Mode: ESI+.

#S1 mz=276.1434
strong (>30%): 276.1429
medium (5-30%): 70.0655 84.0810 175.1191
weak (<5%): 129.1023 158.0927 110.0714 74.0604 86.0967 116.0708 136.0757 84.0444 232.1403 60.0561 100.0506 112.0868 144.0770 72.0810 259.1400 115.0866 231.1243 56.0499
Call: [M+Na]+ of C11H19N5O2; a weak lead is Verpacamide A, NC(N)=NCCCC1NC(=O)C2CCCN2C1=O or something close to it. This ion alone may not settle the call. It comes off at 26 s.

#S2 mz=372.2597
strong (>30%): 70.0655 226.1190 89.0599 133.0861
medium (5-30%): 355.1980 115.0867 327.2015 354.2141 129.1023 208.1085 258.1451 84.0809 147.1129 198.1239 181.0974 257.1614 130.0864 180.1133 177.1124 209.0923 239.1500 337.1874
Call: Neutral losses: C2H7N to 327.2015. The ion is C16H38NO8+. A better scan would help confirm this. It comes off at 134 s.

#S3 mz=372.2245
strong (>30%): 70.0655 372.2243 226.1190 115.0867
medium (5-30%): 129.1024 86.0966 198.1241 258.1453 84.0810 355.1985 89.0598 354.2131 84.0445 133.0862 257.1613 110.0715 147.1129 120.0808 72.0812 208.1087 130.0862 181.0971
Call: Neutral losses: NH3 to 355.1985. Assigned ions: 226.1190 C10H16N3O3+, 129.1024 C6H13N2O+, 115.0867 C5H11N2O+, 70.0655 C4H8N+. [M+H]+ of C16H29N5O5; a weak lead is prolylglutaminyllysine, NCCCCC(NC(=O)C(CCC(N)=O)NC(=O)C1CCCN1)C(=O)O or something close to it. It comes off at 136 s.
Structure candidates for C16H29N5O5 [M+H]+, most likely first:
prolylglutaminyllysine, NCCCCC(NC(=O)C(CCC(N)=O)NC(=O)C1CCCN1)C(=O)O, p=0.50
none of these, p=0.50

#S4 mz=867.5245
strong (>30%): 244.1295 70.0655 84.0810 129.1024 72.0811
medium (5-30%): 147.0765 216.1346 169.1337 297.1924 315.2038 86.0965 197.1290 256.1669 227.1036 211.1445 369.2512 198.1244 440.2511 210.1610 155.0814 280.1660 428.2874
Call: Fragments with one fitting formula: 169.1337 C9H17N2O+, 155.0814 C7H11N2O2+, 147.0765 C5H11N2O3+, 129.1024 C6H13N2O+, 86.0965 C5H12N+, 84.0810 C5H10N+, 72.0811 C4H10N+, 70.0655 C4H8N+. It comes off at 159 s.

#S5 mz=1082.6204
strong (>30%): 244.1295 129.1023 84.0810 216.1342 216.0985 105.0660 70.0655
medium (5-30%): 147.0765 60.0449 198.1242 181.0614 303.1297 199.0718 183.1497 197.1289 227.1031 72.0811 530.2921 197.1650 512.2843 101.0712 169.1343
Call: Fragments with one fitting formula: 147.0765 C5H11N2O3+, 129.1023 C6H13N2O+, 105.0660 C3H9N2O2+, 101.0712 C4H9N2O+, 84.0810 C5H10N+, 72.0811 C4H10N+, 70.0655 C4H8N+, 60.0449 C2H6NO+. It comes off at 159 s.

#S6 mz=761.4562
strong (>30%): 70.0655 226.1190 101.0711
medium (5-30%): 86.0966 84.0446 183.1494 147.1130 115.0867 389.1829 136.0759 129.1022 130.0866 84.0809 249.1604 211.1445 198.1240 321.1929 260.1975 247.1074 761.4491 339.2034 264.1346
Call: Fragment formulas: 226.1190 C10H16N3O3+, 183.1494 C10H19N2O+, 101.0711 C4H9N2O+, 86.0966 C5H12N+, 84.0446 C4H6NO+, 70.0655 C4H8N+. [M+H]+ of C37H60N8O9; a weak lead is CC(C)CC(N)C(=O)N1CCCC1C(=O)NC(CCC(N)=O)C(=O)NC(Cc1ccc(O)cc1)C(=O)NC(CC(C)C)C(=O)NC(CCCCN)C(=O)O or something close to it. It comes off at 160 s.
Structure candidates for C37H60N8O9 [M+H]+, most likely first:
CC(C)CC(N)C(=O)N1CCCC1C(=O)NC(CCC(N)=O)C(=O)NC(Cc1ccc(O)cc1)C(=O)NC(CC(C)C)C(=O)NC(CCCCN)C(=O)O, p=0.11
none of these, p=0.89

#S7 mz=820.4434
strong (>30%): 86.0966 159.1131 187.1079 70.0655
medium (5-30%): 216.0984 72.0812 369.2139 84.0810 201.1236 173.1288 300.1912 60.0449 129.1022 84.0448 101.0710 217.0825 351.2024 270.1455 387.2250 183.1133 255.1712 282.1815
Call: Fragments with one fitting formula: 173.1288 C8H17N2O2+, 159.1131 C7H15N2O2+, 129.1022 C6H13N2O+, 86.0966 C5H12N+, 84.0810 C5H10N+, 72.0812 C4H10N+, 70.0655 C4H8N+, 60.0449 C2H6NO+. It comes off at 172 s.

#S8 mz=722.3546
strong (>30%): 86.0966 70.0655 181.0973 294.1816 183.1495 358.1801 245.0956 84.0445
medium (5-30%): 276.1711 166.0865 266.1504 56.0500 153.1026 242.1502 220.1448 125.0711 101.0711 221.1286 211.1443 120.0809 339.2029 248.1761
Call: Fragments with one fitting formula: 166.0865 C9H12NO2+, 153.1026 C8H13N2O+, 125.0711 C6H9N2O+, 101.0711 C4H9N2O+, 86.0966 C5H12N+, 84.0445 C4H6NO+, 70.0655 C4H8N+, 56.0500 C3H6N+. It comes off at 177 s.

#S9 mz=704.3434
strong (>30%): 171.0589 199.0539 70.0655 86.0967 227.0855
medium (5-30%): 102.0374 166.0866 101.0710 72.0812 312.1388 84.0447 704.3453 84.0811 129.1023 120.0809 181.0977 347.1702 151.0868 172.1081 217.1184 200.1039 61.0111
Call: Ion formula probably C33H50N7O8S+. This ion alone may not settle the call. It comes off at 184 s.

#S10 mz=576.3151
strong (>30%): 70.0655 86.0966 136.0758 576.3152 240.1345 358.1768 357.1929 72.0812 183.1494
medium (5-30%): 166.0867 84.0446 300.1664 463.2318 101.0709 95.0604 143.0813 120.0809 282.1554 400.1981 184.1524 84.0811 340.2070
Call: Assigned ions: 86.0966 C5H12N+, 70.0655 C4H8N+. Ion C27H42N7O7+, likely [M+H]+ of C27H41N7O7; structure open. It comes off at 194 s.

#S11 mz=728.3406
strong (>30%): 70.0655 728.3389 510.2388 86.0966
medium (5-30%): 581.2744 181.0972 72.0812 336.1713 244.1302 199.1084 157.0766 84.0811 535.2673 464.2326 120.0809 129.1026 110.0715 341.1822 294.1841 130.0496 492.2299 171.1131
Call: [M+Na]+ of C33H51N7O8S; a weak lead is CCC(C)C(NC(=O)C1CCCN1C(=O)C(N)CCSC)C(=O)NC(CCC(N)=O)C(=O)NC(C)C(=O)NC(Cc1ccccc1)C(=O)O or something close to it. This ion alone may not settle the call. It comes off at 198 s.

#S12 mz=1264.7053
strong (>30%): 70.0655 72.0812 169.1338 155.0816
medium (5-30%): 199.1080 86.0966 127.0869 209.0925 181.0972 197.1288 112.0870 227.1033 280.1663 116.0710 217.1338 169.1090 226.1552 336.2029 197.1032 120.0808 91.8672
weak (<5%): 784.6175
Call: Fragments: 72.0812 C4H10N+, 70.0655 C4H8N+. [M+H]+ of C60H93N15O15; a weak lead is CC(C)CC(NC(=O)C(NC(=O)C1CCCN1C(=O)C(N)CCC(=O)O)C(C)C)C(=O)NCC(=O)N1CCCC1C(=O)NC(C(=O)NC(CCCN=C(N)N)C(=O)NCC(=O)N1CCCC1C(=O)NC(Cc1ccccc1)C(=O)N1CCCC1C(=O)O)C(C)C or something close to it. It comes off at 206 s.

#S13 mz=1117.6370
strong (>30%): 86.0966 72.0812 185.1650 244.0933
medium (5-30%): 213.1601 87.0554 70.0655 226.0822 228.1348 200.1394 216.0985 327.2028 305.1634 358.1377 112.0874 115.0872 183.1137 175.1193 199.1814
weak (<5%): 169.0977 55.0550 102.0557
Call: Fragments with one fitting formula: 115.0872 C5H11N2O+, 112.0874 C5H10N3+, 87.0554 C3H7N2O+, 86.0966 C5H12N+, 72.0812 C4H10N+, 70.0655 C4H8N+. It comes off at 211 s.

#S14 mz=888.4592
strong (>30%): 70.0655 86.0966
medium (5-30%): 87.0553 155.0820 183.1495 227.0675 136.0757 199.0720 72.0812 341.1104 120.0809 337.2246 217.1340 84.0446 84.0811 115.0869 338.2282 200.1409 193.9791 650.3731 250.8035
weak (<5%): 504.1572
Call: Fragments with one fitting formula: 155.0820 C7H11N2O2+, 136.0757 C8H10NO+, 120.0809 C8H10N+, 87.0553 C3H7N2O+, 86.0966 C5H12N+, 84.0446 C4H6NO+, 72.0812 C4H10N+, 70.0655 C4H8N+. It comes off at 220 s.

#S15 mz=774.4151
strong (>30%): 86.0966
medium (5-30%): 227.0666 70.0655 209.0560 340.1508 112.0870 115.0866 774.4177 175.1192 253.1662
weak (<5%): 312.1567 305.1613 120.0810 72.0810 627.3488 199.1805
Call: Assigned ions: 227.0666 C9H11N2O5+, 86.0966 C5H12N+, 70.0655 C4H8N+. Ion formula probably C36H56N9O10+. It comes off at 226 s.

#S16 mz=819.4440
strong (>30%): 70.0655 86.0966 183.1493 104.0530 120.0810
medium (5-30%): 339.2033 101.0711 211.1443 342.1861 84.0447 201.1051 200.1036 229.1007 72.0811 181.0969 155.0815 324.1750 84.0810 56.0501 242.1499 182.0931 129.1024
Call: Fragments with one fitting formula: 155.0815 C7H11N2O2+, 120.0810 C8H10N+, 101.0711 C4H9N2O+, 86.0966 C5H12N+, 84.0810 C5H10N+, 84.0447 C4H6NO+, 72.0811 C4H10N+, 70.0655 C4H8N+. It comes off at 233 s.

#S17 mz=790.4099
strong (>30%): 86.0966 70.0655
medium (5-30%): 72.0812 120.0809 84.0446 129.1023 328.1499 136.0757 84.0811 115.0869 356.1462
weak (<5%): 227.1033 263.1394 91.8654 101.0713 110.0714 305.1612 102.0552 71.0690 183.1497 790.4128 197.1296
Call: Fragments with one fitting formula: 136.0757 C8H10NO+, 129.1023 C6H13N2O+, 120.0809 C8H10N+, 86.0966 C5H12N+, 84.0811 C5H10N+, 84.0446 C4H6NO+, 72.0812 C4H10N+, 70.0655 C4H8N+. It comes off at 234 s.

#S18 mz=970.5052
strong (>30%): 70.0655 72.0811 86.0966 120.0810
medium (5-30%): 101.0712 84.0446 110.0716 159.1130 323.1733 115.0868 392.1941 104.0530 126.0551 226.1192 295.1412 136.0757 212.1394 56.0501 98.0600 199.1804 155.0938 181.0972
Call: Fragments with one fitting formula: 159.1130 C7H15N2O2+, 120.0810 C8H10N+, 110.0716 C5H8N3+, 101.0712 C4H9N2O+, 86.0966 C5H12N+, 84.0446 C4H6NO+, 72.0811 C4H10N+, 70.0655 C4H8N+. It comes off at 235 s.

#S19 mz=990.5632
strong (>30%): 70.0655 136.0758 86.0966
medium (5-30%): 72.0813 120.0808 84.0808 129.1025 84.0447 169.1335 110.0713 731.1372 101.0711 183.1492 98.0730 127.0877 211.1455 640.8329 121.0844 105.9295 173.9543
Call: Ion C49H77N9NaO11+, likely [M+Na]+ of C49H77N9O11; structure open. This ion alone may not settle the call. It comes off at 245 s.

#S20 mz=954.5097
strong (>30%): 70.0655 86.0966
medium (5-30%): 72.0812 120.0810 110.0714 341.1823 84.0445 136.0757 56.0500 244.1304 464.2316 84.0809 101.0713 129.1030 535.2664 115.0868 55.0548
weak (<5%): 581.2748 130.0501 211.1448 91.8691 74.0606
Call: Ion C45H73N9NaO10S+, likely [M+Na]+ of C45H73N9O10S; structure open. Class: Polypeptides. This ion alone may not settle the call. It comes off at 253 s.

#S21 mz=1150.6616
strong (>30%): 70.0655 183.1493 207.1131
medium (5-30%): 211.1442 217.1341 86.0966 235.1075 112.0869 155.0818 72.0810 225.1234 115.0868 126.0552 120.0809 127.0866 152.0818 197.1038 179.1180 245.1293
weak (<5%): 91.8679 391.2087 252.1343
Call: Peaks explained: 207.1131 C11H15N2O2+, 183.1493 C10H19N2O+, 70.0655 C4H8N+. Ion formula probably C56H88N13O13+. It comes off at 258 s.

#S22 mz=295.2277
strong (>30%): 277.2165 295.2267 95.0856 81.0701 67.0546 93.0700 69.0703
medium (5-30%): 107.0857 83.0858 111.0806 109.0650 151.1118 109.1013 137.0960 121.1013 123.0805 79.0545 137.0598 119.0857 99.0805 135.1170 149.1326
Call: Neutral losses: H2O to 277.2165. Fragments with one fitting formula: 111.0806 C7H11O+, 107.0857 C8H11+, 95.0856 C7H11+, 93.0700 C7H9+, 83.0858 C6H11+, 81.0701 C6H9+, 69.0703 C5H9+, 67.0546 C5H7+. It comes off at 266 s.

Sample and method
Instrument: Q Exactive
Study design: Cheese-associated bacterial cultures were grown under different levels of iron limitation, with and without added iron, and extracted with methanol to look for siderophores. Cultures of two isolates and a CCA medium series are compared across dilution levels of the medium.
Treatment: iron added
Run type: medium control
Study: Cheese culture extracts 20190516
Accession: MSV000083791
